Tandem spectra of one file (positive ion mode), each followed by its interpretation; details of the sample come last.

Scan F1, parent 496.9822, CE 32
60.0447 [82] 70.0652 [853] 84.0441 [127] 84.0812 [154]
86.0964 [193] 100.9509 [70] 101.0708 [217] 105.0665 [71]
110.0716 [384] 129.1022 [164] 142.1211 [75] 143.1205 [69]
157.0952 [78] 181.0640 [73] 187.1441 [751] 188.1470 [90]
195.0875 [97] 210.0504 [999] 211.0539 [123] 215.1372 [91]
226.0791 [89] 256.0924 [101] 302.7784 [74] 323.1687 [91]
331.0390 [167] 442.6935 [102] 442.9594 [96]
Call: Fragments with one fitting formula: 129.1022 C6H13N2O+, 110.0716 C5H8N3+, 105.0665 C3H9N2O2+, 101.0708 C4H9N2O+, 86.0964 C5H12N+, 84.0812 C5H10N+, 84.0441 C4H6NO+, 70.0652 C4H8N+, 60.0447 C2H6NO+. No formula scored well. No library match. Retention 3.4 min.

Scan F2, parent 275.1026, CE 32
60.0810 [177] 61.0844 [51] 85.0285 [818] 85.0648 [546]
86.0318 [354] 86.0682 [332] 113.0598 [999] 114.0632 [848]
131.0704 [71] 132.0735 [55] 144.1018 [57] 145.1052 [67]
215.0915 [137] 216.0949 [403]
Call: Tentative composition C14H15N2O4+. Another ion of the same compound would help confirm this. The spectrum may be mixed. Retention 3.3 min.
Fragment ions: 131.0704 C6H11O3+; 113.0598 C6H9O2+; 85.0648 C5H9O+; 85.0285 C4H5O2+

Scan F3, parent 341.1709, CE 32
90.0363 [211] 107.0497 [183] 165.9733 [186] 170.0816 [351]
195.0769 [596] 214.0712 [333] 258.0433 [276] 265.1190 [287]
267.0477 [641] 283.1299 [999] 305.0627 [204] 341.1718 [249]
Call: Fragments with one fitting formula: 170.0816 C8H12NO3+, 107.0497 C7H7O+. No formula scored well. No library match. Retention 3.3 min.

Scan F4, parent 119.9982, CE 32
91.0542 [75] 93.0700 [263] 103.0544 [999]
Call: No formula scored well. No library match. The spectrum may be mixed. Retention 3.4 min.

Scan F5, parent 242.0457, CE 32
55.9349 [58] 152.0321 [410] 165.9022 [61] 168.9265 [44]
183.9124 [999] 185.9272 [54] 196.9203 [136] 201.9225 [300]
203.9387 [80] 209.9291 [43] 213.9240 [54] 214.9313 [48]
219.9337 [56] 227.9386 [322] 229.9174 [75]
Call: Reads as inorganic or metal-containing ion. The spectrum may be mixed. Retention 3.3 min.

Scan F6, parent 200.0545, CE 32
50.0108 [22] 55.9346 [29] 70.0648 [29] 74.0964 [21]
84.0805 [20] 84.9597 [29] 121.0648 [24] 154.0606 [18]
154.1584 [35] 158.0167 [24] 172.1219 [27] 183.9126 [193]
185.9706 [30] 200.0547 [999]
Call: Ion formula C7H7N5NaO+; adduct and structure open. Another ion of the same compound would help confirm this. Retention 3.4 min.

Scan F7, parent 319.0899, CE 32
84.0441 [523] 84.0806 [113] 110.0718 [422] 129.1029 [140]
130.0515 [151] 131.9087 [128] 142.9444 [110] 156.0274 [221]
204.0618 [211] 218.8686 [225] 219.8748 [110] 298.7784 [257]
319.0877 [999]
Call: Fragments with one fitting formula: 129.1029 C6H13N2O+, 84.0806 C5H10N+, 84.0441 C4H6NO+. No formula scored well. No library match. The spectrum may be mixed. Retention 3.3 min.

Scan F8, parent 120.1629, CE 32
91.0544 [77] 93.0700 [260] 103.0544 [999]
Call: No formula scored well. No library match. The spectrum may be mixed. Retention 3.4 min.

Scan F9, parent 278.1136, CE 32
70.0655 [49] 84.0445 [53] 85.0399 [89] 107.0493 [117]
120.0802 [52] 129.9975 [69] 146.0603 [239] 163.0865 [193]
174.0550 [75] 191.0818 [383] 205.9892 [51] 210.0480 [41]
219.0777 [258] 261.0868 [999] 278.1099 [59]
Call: C13H16N3O4+; most likely C13H15N3O4 as [M+H]+. No structure assigned. Class: Carboxylic acids and derivatives. The spectrum may be mixed. Retention 3.3 min.
Fragment ions: 261.0868 C13H13N2O4+; 191.0818 C10H11N2O2+; 174.0550 C10H8NO2+; 163.0865 C9H11N2O+; 146.0603 C9H8NO+; 120.0802 C8H10N+; 107.0493 C7H7O+; 85.0399 C3H5N2O+; 84.0445 C4H6NO+; 70.0655 C4H8N+
Possible structures for C13H15N3O4 [M+H]+ (probability): NC(=O)CC1NC(=O)C(Cc2ccc(O)cc2)NC1=O (in silico): 0.18; not listed: 0.82

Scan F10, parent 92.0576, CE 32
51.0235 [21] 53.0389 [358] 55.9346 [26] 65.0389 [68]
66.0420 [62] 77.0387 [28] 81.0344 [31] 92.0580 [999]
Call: No formula scored well. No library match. Retention 3.4 min.

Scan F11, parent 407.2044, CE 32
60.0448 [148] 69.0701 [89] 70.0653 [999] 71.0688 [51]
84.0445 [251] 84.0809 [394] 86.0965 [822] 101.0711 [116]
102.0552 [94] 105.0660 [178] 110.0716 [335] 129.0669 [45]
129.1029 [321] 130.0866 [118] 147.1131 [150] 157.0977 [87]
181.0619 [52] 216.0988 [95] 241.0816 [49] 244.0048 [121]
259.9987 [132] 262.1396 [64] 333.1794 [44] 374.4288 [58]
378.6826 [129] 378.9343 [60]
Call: Fragments with one fitting formula: 157.0977 C7H13N2O2+, 147.1131 C6H15N2O2+, 130.0866 C6H12NO2+, 129.1029 C6H13N2O+, 110.0716 C5H8N3+, 105.0660 C3H9N2O2+, 102.0552 C4H8NO2+, 101.0711 C4H9N2O+, 86.0965 C5H12N+, 84.0809 C5H10N+, 84.0445 C4H6NO+, 70.0653 C4H8N+, 69.0701 C5H9+, 60.0448 C2H6NO+. No formula scored well. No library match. The spectrum may be mixed. Retention 3.4 min.

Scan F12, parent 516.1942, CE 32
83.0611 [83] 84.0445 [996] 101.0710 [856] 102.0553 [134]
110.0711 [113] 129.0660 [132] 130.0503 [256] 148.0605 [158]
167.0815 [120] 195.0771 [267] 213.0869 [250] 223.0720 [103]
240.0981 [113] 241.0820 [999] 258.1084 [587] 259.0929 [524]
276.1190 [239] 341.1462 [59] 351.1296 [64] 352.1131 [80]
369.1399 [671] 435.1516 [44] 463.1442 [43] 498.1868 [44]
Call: Tentative composition C20H30N5O11+. Retention 3.3 min.
Fragment ions: 435.1516 C19H23N4O8+; 352.1131 C15H18N3O7+; 341.1462 C14H21N4O6+; 276.1190 C10H18N3O6+; 259.0929 C10H15N2O6+; 258.1084 C10H16N3O5+; 241.0820 C10H13N2O5+; 240.0981 C10H14N3O4+; 223.0720 C10H11N2O4+; 213.0869 C9H13N2O4+; 195.0771 C9H11N2O3+; 167.0815 C8H11N2O2+; 148.0605 C5H10NO4+; 130.0503 C5H8NO3+; 129.0660 C5H9N2O2+; 110.0711 C5H8N3+; 102.0553 C4H8NO2+; 101.0710 C4H9N2O+; 84.0445 C4H6NO+; 83.0611 C4H7N2+

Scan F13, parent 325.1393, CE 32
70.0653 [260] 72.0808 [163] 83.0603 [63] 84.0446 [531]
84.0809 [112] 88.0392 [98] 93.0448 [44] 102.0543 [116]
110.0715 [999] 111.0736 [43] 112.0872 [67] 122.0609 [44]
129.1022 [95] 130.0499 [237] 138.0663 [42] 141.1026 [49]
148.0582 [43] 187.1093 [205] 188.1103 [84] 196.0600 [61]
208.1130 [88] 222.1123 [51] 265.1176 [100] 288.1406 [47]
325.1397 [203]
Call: Fragments with one fitting formula: 130.0499 C5H8NO3+, 129.1022 C6H13N2O+, 112.0872 C5H10N3+, 110.0715 C5H8N3+, 88.0392 C3H6NO2+, 84.0809 C5H10N+, 84.0446 C4H6NO+, 83.0603 C4H7N2+, 72.0808 C4H10N+, 70.0653 C4H8N+. No formula scored well. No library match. The spectrum may be mixed. Retention 3.3 min.

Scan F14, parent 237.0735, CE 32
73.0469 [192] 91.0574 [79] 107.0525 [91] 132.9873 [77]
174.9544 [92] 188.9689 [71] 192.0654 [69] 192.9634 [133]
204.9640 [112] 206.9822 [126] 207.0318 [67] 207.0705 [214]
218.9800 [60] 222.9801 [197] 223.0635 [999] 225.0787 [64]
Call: Reads as siloxane background ion. The spectrum may be mixed. Retention 3.3 min.

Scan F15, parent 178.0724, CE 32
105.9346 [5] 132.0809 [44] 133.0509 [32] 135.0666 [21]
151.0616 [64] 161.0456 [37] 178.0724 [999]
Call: C7H8N5O+; most likely C7H7N5O as [M+H]+. No structure assigned. Retention 3.4 min.
Fragment ions: 178.0724 C7H8N5O+ (precursor); 161.0456 C7H5N4O+; 151.0616 C6H7N4O+; 135.0666 C6H7N4+; 133.0509 C6H5N4+
Possible structures for C7H7N5O [M+H]+ (probability): 2-Amino-4-hydroxypteridine, Cc1cnc2[nH]c(=N)nc(O)c2n1: 0.27; 2-amino-7-methylpteridin-4-ol, Cc1cnc2c(O)nc(N)nc2n1: 0.07; 2,4-diamino-7H-pyrrolo[2,3-d]pyrimidine-5-carbaldehyde, Nc1nc(N)c2c(C=O)c[nH]c2n1: 0.04; not listed: 0.62

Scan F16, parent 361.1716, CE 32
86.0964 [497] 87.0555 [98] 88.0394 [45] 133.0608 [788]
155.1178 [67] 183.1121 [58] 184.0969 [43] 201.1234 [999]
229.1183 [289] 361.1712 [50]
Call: C14H25N4O7+; most likely C14H24N4O7 as [M+H]+. No structure assigned. Class: Polypeptides. Retention 3.3 min.
Fragment ions: 361.1712 C14H25N4O7+ (precursor); 229.1183 C10H17N2O4+; 201.1234 C9H17N2O3+; 184.0969 C9H14NO3+; 183.1121 C9H15N2O2+; 155.1178 C8H15N2O+; 133.0608 C4H9N2O3+; 88.0394 C3H6NO2+; 87.0555 C3H7N2O+; 86.0964 C5H12N+
Possible structures for C14H24N4O7 [M+H]+ (probability): Asp-Leu-Asn, CC(C)CC(NC(=O)C(N)CC(=O)O)C(=O)NC(CC(N)=O)C(=O)O: 0.15; not listed: 0.85

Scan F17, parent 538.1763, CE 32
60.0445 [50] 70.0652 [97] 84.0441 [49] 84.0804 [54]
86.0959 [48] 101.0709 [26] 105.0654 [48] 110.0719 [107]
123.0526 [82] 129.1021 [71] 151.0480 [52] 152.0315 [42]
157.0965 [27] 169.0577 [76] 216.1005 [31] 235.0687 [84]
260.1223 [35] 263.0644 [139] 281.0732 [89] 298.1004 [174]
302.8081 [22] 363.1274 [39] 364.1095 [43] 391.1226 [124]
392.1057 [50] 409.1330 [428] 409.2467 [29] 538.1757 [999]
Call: Mass differences fit C5H7NO3 to 409.1330. Fragments with one fitting formula: 129.1021 C6H13N2O+, 105.0654 C3H9N2O2+, 101.0709 C4H9N2O+, 86.0959 C5H12N+, 84.0804 C5H10N+, 84.0441 C4H6NO+, 70.0652 C4H8N+, 60.0445 C2H6NO+. No formula scored well. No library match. Retention 3.3 min.

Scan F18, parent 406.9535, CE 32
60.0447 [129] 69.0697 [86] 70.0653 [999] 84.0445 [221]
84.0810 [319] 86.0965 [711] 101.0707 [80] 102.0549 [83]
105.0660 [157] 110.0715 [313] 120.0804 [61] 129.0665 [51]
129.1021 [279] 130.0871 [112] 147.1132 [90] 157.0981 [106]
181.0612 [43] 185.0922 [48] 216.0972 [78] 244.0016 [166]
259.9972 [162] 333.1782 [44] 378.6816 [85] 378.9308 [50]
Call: Fragments with one fitting formula: 147.1132 C6H15N2O2+, 129.1021 C6H13N2O+, 129.0665 C5H9N2O2+, 120.0804 C8H10N+, 110.0715 C5H8N3+, 105.0660 C3H9N2O2+, 102.0549 C4H8NO2+, 101.0707 C4H9N2O+, 86.0965 C5H12N+, 84.0810 C5H10N+, 84.0445 C4H6NO+, 70.0653 C4H8N+, 69.0697 C5H9+, 60.0447 C2H6NO+. No formula scored well. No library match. Retention 3.4 min.

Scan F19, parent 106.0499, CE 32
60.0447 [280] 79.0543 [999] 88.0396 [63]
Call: Ion formula C3H8NO3+; adduct and structure open. Another ion of the same compound would help confirm this. Some main peaks are unassigned, so the spectrum may be mixed. Retention 3.4 min.

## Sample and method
Source: Homo sapiens
Mass spectrometer: Thermo Q Exactive HF-X Orbitrap
Clinical group: normal semen quality
Birth outcome: Live birth
Material: seminal plasma
Sample: seminal quality: NSQ
Data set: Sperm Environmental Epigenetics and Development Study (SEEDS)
